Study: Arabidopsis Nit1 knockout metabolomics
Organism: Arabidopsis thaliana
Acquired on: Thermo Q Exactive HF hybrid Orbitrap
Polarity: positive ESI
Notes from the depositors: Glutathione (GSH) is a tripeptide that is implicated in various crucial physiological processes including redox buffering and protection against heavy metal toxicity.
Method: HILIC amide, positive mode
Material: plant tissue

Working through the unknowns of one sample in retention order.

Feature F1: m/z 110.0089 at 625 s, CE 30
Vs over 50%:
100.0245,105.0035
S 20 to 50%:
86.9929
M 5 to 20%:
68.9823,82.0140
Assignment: Probably not a sample metabolite as such: magnesium adduct ion, MgC3H4NO2+.

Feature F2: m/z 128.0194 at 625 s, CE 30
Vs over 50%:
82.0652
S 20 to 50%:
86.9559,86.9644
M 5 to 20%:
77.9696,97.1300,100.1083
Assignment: Likely inorganic or metal-containing ion. A better scan would help confirm this.

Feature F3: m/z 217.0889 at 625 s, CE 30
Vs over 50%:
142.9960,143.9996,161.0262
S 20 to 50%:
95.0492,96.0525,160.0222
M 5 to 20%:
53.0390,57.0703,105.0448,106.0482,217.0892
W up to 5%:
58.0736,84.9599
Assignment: Probably not a sample metabolite as such: magnesium adduct ion, MgC4H16N3O4Na+.

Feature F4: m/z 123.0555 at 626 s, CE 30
Vs over 50%:
123.0555 [C6H7N2O+ (precursor)]
M 5 to 20%:
80.0496 [C5H6N+ (loss of HNCO)]
W up to 5%:
96.0445 [C5H6NO+ (loss of HCN)],106.0289 [C6H4NO+ (loss of NH3)]
Assignment: [M+H]+ of C6H6N2O, probably Nicotinamide, NC(=O)c1cccnc1.
Chance of each structure for C6H6N2O [M+H]+: Nicotinamide, NC(=O)c1cccnc1 75%; other 25%

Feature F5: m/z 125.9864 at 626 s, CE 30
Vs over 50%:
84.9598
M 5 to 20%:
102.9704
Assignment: Probably not a sample metabolite as such: calcium adduct ion, CaC3H4NO2+.

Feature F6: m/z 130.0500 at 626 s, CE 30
Vs over 50%:
84.0445 [C4H6NO+ (loss of CH2O2)],113.1156
S 20 to 50%:
88.9527,130.0499 [C5H8NO3+ (precursor)]
M 5 to 20%:
84.0810,84.9598
W up to 5%:
85.0843
Assignment: Likely formula C5H7NO3 ([M+H]+, ion C5H8NO3+). The spectrum may be mixed.
Chance of each structure: Pyroglutamic acid, O=C1CCC(C(=O)O)N1 as [M+H]+ 48%; glutamic acid, NC(CCC(=O)O)C(=O)O as [M+H-H2O]+ 10%; 4-hydroxy-2,3-dihydro-1H-pyrrole-2-carboxylic acid, O=C(O)C1CC(O)=CN1 as [M+H]+ 6%; other 36%

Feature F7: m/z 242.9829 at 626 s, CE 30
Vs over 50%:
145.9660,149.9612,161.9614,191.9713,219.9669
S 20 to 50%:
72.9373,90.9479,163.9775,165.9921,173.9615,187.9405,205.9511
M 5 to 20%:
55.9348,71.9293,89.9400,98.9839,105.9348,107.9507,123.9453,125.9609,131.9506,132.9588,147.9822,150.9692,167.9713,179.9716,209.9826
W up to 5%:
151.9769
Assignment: Likely inorganic or metal-containing ion.

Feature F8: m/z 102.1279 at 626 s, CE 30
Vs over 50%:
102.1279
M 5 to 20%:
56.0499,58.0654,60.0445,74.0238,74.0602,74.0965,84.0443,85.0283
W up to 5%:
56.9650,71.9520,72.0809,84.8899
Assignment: Likely formula C6H15N ([M+H]+, ion C6H16N+). The spectrum may be mixed.
